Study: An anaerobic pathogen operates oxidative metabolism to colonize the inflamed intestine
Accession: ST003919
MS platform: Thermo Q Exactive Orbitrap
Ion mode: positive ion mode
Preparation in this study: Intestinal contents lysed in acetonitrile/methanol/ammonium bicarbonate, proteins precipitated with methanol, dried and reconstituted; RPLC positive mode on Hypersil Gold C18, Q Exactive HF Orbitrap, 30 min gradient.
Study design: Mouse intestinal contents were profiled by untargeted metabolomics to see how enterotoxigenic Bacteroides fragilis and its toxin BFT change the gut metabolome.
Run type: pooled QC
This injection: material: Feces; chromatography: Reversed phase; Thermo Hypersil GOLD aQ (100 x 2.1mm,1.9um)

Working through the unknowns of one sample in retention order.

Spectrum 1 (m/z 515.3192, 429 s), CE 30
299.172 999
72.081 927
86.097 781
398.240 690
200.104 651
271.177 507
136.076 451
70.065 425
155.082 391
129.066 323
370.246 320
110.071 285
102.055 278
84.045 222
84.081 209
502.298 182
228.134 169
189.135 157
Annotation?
C23H43N6O7+; most likely C23H42N6O7 as [M+H]+. No structure assigned. The spectrum may be mixed.
Peaks: 70.065 C4H8N+ | 72.081 C4H10N+ | 84.045 C4H6NO+ | 84.081 C5H10N+ | 86.097 C5H12N+ | 102.055 C4H8NO2+ | 110.071 C5H8N3+ | 129.066 C5H9N2O2+ | 136.076 C8H10NO+ | 155.082 C7H11N2O2+ | 189.135 C7H17N4O2+ | 200.104 C8H14N3O3+ | 228.134 C10H18N3O3+ | 271.177 C12H23N4O3+ | 299.172 C13H23N4O4+ | 370.246 C17H32N5O4+ (C6H11NO3 lost) | 398.240 C18H32N5O5+ (C5H11NO2 lost)

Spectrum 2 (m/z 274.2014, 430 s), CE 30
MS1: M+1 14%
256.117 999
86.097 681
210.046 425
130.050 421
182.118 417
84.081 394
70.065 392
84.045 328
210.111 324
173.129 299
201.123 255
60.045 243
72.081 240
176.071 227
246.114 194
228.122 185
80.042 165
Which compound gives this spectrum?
Best ion formula, uncertain: C14H28NO4+. A better scan would help confirm this. Much of the strong signal is not assigned to this ion.

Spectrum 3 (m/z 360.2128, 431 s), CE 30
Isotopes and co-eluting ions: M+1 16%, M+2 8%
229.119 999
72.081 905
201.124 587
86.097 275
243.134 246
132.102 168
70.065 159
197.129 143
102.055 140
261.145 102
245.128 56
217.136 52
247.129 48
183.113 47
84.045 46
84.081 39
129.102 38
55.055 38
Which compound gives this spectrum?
C16H30N3O6+; most likely C16H29N3O6 as [M+H]+. No structure assigned.
Ranked candidates for C16H29N3O6 [M+H]+: Val-Glu-Ile, CCC(C)C(NC(=O)C(CCC(=O)O)NC(=O)C(N)C(C)C)C(=O)O, p=0.07 | Glu-Val-Ile, CCC(C)C(NC(=O)C(NC(=O)C(N)CCC(=O)O)C(C)C)C(=O)O, p=0.03 | not listed, p=0.90
Peaks: 70.065 C4H8N+ | 72.081 C4H10N+ | 84.045 C4H6NO+ | 86.097 C5H12N+ | 102.055 C4H8NO2+ | 132.102 C6H14NO2+ | 183.113 C9H15N2O2+ (C7H15NO4 lost) | 197.129 C10H17N2O2+ (C6H13NO4 lost) | 201.124 C9H17N2O3+ (C7H13NO3 lost) | 229.119 C10H17N2O4+ (C6H13NO2 lost) | 243.134 C11H19N2O4+ (C5H11NO2 lost) | 245.128 C14H17N2O2+ (C2H13NO4 lost) | 247.129 C10H19N2O5+ (C6H11NO lost) | 261.145 C11H21N2O5+ (C5H9NO lost)

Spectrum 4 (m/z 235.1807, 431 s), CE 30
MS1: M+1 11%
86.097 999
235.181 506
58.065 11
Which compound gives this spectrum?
C14H23N2O+; most likely C14H22N2O as [M+H]+. No structure assigned.
Peaks: 86.097 C5H12N+ (C9H11NO lost) | 235.181 C14H23N2O+ precursor

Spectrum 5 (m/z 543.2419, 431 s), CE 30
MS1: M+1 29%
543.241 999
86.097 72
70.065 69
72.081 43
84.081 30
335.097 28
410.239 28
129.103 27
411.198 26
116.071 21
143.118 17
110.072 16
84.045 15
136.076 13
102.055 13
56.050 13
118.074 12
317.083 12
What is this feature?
Small ions: 143.118 C7H15N2O+, 136.076 C8H10NO+, 129.103 C6H13N2O+, 116.071 C5H10NO2+, 110.072 C5H8N3+, 102.055 C4H8NO2+, 86.097 C5H12N+, 84.081 C5H10N+, 84.045 C4H6NO+, 72.081 C4H10N+, 70.065 C4H8N+, 56.050 C3H6N+. Often a marker: 136.076 (tyrosine immonium), 110.072 (histidine immonium), 86.097 (leucine or isoleucine immonium); isomers are possible.

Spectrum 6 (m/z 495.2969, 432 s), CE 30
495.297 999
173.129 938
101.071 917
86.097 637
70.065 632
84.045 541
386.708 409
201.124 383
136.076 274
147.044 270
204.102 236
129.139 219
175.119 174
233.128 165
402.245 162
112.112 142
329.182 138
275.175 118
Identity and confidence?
Best ion formula, uncertain: C28H39N4O4+. The call may need more than this one scan. The spectrum may be mixed.
Ranked candidates for C28H38N4O4 [M+H]+: O=C1CC(c2ccc(O)cc2)NCCCNCCCCN(C(=O)C=Cc2ccc(O)cc2)CCCN1, p=0.16 | not listed, p=0.84
Peaks: 70.065 C4H8N+ | 84.045 C4H6NO+ | 86.097 C5H12N+ | 101.071 C4H9N2O+ | 112.112 C7H14N+ | 129.139 C7H17N2+ | 136.076 C8H10NO+ | 147.044 C9H7O2+ | 173.129 C8H17N2O2+ | 175.119 C6H15N4O2+ | 201.124 C9H17N2O3+ | 204.102 C12H14NO2+ | 233.128 C13H17N2O2+ | 275.175 C16H23N2O2+ | 495.297 C28H39N4O4+ precursor

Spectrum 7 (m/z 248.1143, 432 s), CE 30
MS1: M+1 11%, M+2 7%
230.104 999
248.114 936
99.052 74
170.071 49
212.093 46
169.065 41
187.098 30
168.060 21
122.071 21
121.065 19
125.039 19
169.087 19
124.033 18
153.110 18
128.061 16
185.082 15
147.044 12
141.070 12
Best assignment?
Best ion formula, uncertain: C11H14N5O2+.
Peaks: 170.071 C10H8N3+ (CH6N2O2 lost) | 212.093 C11H10N5+ (2 H2O lost) | 230.104 C11H12N5O+ (H2O lost) | 248.114 C11H14N5O2+ precursor

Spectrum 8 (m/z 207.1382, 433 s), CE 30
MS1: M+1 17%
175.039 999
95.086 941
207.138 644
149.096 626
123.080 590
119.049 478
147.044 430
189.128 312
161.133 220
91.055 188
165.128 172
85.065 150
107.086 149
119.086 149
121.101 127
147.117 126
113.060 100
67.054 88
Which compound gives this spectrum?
Ion formula C13H19O2+; adduct and structure open.
Ranked candidates for C13H18O2 [M+H]+: 4-Oxo-b-ionone, CC(=O)C=CC1=C(C)C(=O)CCC1(C)C, p=0.07 | 3,5,5-trimethyl-4-[(E)-3-oxobut-1-enyl]cyclohex-2-en-1-one, CC(=O)C=CC1C(C)=CC(=O)CC1(C)C, p=0.05 | not listed, p=0.88
Peaks: 67.054 C5H7+ (C8H12O2 lost) | 85.065 C5H9O+ (C8H10O lost) | 91.055 C7H7+ (C6H12O2 lost) | 95.086 C7H11+ (C6H8O2 lost) | 107.086 C8H11+ (C5H8O2 lost) | 113.060 C6H9O2+ (C7H10 lost) | 119.049 C8H7O+ (C5H12O lost) | 119.086 C9H11+ (C4H8O2 lost) | 121.101 C9H13+ (C4H6O2 lost) | 123.080 C8H11O+ (C5H8O lost) | 147.117 C11H15+ (C2H4O2 lost) | 149.096 C10H13O+ (C3H6O lost) | 161.133 C12H17+ (CH2O2 lost) | 165.128 C11H17O+ (C2H2O lost) | 189.128 C13H17O+ (H2O lost) | 207.138 C13H19O2+ precursor

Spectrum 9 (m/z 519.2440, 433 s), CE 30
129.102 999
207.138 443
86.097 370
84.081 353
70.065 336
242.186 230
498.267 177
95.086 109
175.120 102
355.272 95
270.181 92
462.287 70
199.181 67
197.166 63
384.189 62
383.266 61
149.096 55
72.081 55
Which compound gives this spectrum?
Small ions: 149.096 C10H13O+, 129.102 C6H13N2O+, 95.086 C7H11+, 86.097 C5H12N+, 84.081 C5H10N+, 72.081 C4H10N+, 70.065 C4H8N+. Often a marker: 86.097 (leucine or isoleucine immonium), 84.081 (lysine or pipecolate immonium), 70.065 (proline immonium); isomers are possible. The spectrum may be mixed.

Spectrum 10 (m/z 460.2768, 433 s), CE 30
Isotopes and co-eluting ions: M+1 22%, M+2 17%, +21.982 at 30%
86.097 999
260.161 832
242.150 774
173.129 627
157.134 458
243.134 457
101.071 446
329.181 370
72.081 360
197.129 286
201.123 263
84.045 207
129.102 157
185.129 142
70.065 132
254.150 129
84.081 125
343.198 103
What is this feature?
C20H38N5O7+; most likely C20H37N5O7 as [M+H]+. No structure assigned. A better scan would help confirm this.
Peaks: 70.065 C4H8N+ | 72.081 C4H10N+ | 84.045 C4H6NO+ | 84.081 C5H10N+ | 86.097 C5H12N+ | 101.071 C4H9N2O+ | 129.102 C6H13N2O+ | 157.134 C8H17N2O+ | 173.129 C8H17N2O2+ | 185.129 C9H17N2O2+ | 197.129 C10H17N2O2+ | 201.123 C9H17N2O3+ | 242.150 C11H20N3O3+ | 243.134 C11H19N2O4+ | 254.150 C12H20N3O3+ | 260.161 C11H22N3O4+ | 343.198 C15H27N4O5+ (C5H11NO2 lost)

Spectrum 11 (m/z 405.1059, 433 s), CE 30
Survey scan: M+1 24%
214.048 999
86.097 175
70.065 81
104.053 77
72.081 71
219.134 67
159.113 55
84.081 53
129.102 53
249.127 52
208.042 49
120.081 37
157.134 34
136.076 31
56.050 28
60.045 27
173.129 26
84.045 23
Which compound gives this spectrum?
Best ion formula, uncertain: C20H18N2NaO6+.
Peaks: 70.065 C4H8N+ | 72.081 C4H10N+ | 84.081 C5H10N+ | 214.048 C10H9NNaO3+ (C10H9NO3 lost) | 249.127 C18H17O+ (C2HN2NaO5 lost)

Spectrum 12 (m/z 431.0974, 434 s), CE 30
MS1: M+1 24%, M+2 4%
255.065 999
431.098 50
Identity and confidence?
C21H19O10+; most likely C21H18O10 as [M+H]+. No structure assigned. A better scan would help confirm this.
Peaks: 255.065 C15H11O4+ (C6H8O6 lost) | 431.098 C21H19O10+ precursor

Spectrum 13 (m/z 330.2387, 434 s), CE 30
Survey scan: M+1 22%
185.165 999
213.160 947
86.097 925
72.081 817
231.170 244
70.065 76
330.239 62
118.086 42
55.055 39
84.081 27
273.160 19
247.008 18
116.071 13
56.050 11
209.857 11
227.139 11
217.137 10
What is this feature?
Tentatively Val-Val-Ile, CCC(C)C(NC(=O)C(NC(=O)C(N)C(C)C)C(C)C)C(=O)O or a related isomer (C16H31N3O4, [M+H]+).
Ranked candidates for C16H31N3O4 [M+H]+: Val-Val-Ile, CCC(C)C(NC(=O)C(NC(=O)C(N)C(C)C)C(C)C)C(=O)O, p=0.21 | Val-Ile-Val, CCC(C)C(NC(=O)C(N)C(C)C)C(=O)NC(C(=O)O)C(C)C, p=0.13 | not listed, p=0.66
Peaks: 70.065 C4H8N+ | 72.081 C4H10N+ | 86.097 C5H12N+ | 118.086 C5H12NO2+ | 185.165 C10H21N2O+ (C6H11NO3 lost) | 213.160 C11H21N2O2+ (C5H11NO2 lost) | 231.170 C11H23N2O3+ (C5H9NO lost) | 330.239 C16H32N3O4+ precursor

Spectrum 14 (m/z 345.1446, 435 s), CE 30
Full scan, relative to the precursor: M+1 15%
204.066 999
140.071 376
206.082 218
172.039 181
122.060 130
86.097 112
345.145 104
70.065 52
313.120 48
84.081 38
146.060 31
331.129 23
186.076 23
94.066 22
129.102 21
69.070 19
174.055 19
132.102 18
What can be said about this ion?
Tentatively Tyr-Tyr, NC(Cc1ccc(O)cc1)C(=O)NC(Cc1ccc(O)cc1)C(=O)O or a related isomer (C18H20N2O5, [M+H]+). The call may need more than this one scan.
Ranked candidates for C18H20N2O5 [M+H]+: Tyr-Tyr, NC(Cc1ccc(O)cc1)C(=O)NC(Cc1ccc(O)cc1)C(=O)O, p=0.52 | not listed, p=0.48
Peaks: 70.065 C4H8N+ | 86.097 C5H12N+ | 122.060 C7H8NO+ | 140.071 C7H10NO2+ | 172.039 C10H6NO2+ (C8H15NO3 lost) | 204.066 C11H10NO3+ (C7H11NO2 lost) | 206.082 C11H12NO3+ (C7H9NO2 lost) | 313.120 C17H17N2O4+ (CH4O lost) | 345.145 C18H21N2O5+ precursor

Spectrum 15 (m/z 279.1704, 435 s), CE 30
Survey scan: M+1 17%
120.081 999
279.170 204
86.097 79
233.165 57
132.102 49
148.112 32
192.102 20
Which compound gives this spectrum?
Tentatively H-Phe-Leu-OH, CC(C)CC(NC(=O)C(N)Cc1ccccc1)C(=O)O or a related isomer (C15H22N2O3, [M+H]+). Class: Carboxylic acids and derivatives.
Peaks: 86.097 C5H12N+ (C10H11NO3 lost) | 120.081 C8H10N+ (C7H13NO3 lost) | 132.102 C6H14NO2+ (C9H9NO lost) | 233.165 C14H21N2O+ (CH2O2 lost) | 279.170 C15H23N2O3+ precursor

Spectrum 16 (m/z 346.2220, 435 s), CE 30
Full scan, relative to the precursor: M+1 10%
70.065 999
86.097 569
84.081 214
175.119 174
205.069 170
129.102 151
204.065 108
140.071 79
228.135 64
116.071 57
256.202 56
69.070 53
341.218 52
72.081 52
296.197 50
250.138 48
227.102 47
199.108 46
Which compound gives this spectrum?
Tentative formulas, best first: C17H32NO6+ 0.50. Small ions: 140.071 C7H10NO2+, 129.102 C6H13N2O+, 116.071 C5H10NO2+, 86.097 C5H12N+, 84.081 C5H10N+, 72.081 C4H10N+, 70.065 C4H8N+, 69.070 C5H9+. Often a marker: 86.097 (leucine or isoleucine immonium), 84.081 (lysine or pipecolate immonium), 70.065 (proline immonium); isomers are possible.

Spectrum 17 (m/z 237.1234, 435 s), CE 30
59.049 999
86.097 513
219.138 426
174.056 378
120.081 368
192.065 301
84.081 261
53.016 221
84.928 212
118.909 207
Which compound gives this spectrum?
Best ion formula, uncertain: C12H17N2O3+.
Peaks: 59.049 C3H7O+ (C9H10N2O2 lost) | 84.081 C5H10N+ (C7H7NO3 lost) | 86.097 C5H12N+ (C7H5NO3 lost) | 120.081 C8H10N+ (C4H7NO3 lost) | 174.056 C10H8NO2+ (C2H9NO lost) | 192.065 C10H10NO3+ (C2H7N lost)

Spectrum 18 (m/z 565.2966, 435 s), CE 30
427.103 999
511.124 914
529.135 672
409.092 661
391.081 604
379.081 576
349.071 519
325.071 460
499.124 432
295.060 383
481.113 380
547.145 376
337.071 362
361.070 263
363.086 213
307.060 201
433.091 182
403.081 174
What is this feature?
Not annotated. The spectrum may be mixed.

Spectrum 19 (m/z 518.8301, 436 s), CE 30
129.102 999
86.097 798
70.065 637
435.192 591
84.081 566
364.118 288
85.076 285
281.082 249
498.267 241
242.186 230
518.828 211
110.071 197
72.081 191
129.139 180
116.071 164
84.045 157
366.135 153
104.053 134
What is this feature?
Small ions: 129.139 C7H17N2+, 129.102 C6H13N2O+, 116.071 C5H10NO2+, 110.071 C5H8N3+, 86.097 C5H12N+, 85.076 C4H9N2+, 84.081 C5H10N+, 84.045 C4H6NO+, 72.081 C4H10N+, 70.065 C4H8N+. Often a marker: 110.071 (histidine immonium), 86.097 (leucine or isoleucine immonium), 84.081 (lysine or pipecolate immonium); isomers are possible. The spectrum may be mixed.

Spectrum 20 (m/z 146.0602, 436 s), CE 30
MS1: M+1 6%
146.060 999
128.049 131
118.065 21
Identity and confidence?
Ion formula C9H8NO+; adduct and structure open.
Peaks: 118.065 C8H8N+ (CO lost) | 128.049 C9H6N+ (H2O lost) | 146.060 C9H8NO+ precursor

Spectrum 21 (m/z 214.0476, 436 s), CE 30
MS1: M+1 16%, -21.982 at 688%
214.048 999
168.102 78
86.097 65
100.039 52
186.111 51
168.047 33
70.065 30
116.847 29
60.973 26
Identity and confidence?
Ion formula C10H9NNaO3+; adduct and structure open. This ion alone may not settle the call.

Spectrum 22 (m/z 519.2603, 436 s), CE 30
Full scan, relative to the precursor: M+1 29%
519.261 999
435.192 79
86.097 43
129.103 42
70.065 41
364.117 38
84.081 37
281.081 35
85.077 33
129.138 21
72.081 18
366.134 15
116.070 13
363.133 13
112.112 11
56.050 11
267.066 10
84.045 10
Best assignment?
Small ions: 129.138 C7H17N2+, 129.103 C6H13N2O+, 116.070 C5H10NO2+, 112.112 C7H14N+, 84.081 C5H10N+, 84.045 C4H6NO+, 72.081 C4H10N+, 70.065 C4H8N+, 56.050 C3H6N+. Often a marker: 84.081 (lysine or pipecolate immonium), 70.065 (proline immonium); isomers are possible.

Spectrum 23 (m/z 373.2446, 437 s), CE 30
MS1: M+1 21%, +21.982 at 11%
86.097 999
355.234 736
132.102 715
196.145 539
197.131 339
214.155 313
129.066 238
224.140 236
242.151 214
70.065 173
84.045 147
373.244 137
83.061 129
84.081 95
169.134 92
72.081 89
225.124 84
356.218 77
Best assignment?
Tentatively Gln-Leu-Ile, CCC(C)C(NC(=O)C(CC(C)C)NC(=O)C(N)CCC(N)=O)C(=O)O or a related isomer (C17H32N4O5, [M+H]+).
Ranked candidates for C17H32N4O5 [M+H]+: Gln-Ile-Leu, CCC(C)C(NC(=O)C(N)CCC(N)=O)C(=O)NC(CC(C)C)C(=O)O, p=0.08 | Gln-Leu-Ile, CCC(C)C(NC(=O)C(CC(C)C)NC(=O)C(N)CCC(N)=O)C(=O)O, p=0.05 | Gln-Leu-Leu, CC(C)CC(NC(=O)C(CC(C)C)NC(=O)C(N)CCC(N)=O)C(=O)O, p=0.05 | not listed, p=0.82
Peaks: 70.065 C4H8N+ | 72.081 C4H10N+ | 83.061 C4H7N2+ | 84.045 C4H6NO+ | 84.081 C5H10N+ | 86.097 C5H12N+ | 129.066 C5H9N2O2+ | 132.102 C6H14NO2+ | 169.134 C9H17N2O+ | 196.145 C10H18N3O+ (C7H15NO4 lost) | 214.155 C10H20N3O2+ (C7H13NO3 lost) | 224.140 C11H18N3O2+ (C6H15NO3 lost) | 225.124 C11H17N2O3+ (C6H16N2O2 lost) | 242.151 C11H20N3O3+ (C6H13NO2 lost) | 355.234 C17H31N4O4+ (H2O lost) | 356.218 C17H30N3O5+ (NH3 lost) | 373.244 C17H33N4O5+ precursor

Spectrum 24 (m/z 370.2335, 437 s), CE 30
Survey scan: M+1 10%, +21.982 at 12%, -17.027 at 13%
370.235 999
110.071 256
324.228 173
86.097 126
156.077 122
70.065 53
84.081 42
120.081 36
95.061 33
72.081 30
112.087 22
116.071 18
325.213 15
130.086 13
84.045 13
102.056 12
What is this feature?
Best ion formula, uncertain: C18H32N3O5+. A better scan would help confirm this.
Peaks: 70.065 C4H8N+ | 72.081 C4H10N+ | 84.045 C4H6NO+ | 84.081 C5H10N+ | 86.097 C5H12N+ | 95.061 C5H7N2+ | 102.056 C4H8NO2+ | 110.071 C5H8N3+ | 112.087 C5H10N3+ | 116.071 C5H10NO2+ | 120.081 C8H10N+ | 130.086 C6H12NO2+ | 156.077 C6H10N3O2+ | 324.228 C17H30N3O3+ (CH2O2 lost) | 325.213 C17H29N2O4+ (CH3NO lost) | 370.235 C18H32N3O5+ precursor

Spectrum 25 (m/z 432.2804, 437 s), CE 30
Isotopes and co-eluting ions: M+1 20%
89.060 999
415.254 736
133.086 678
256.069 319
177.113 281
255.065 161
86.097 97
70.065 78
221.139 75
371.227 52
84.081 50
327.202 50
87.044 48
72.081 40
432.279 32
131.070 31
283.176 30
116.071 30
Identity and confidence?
Likely Nonaethylene glycol, OCCOCCOCCOCCOCCOCCOCCOCCOCCO (C18H38O10, [M+NH4]+). Class: Organooxygen compounds.
Ranked candidates for C18H38O10 [M+NH4]+: Nonaethylene glycol, OCCOCCOCCOCCOCCOCCOCCOCCOCCO, p=0.85 | not listed, p=0.15
Peaks: 87.044 C4H7O2+ | 89.060 C4H9O2+ | 133.086 C6H13O3+ | 177.113 C8H17O4+ | 221.139 C10H21O5+ | 327.202 C14H31O8+ (C4H11NO2 lost) | 371.227 C16H35O9+ (C2H7NO lost) | 415.254 C18H39O10+ (NH3 lost) | 432.279 C18H42NO10+ precursor
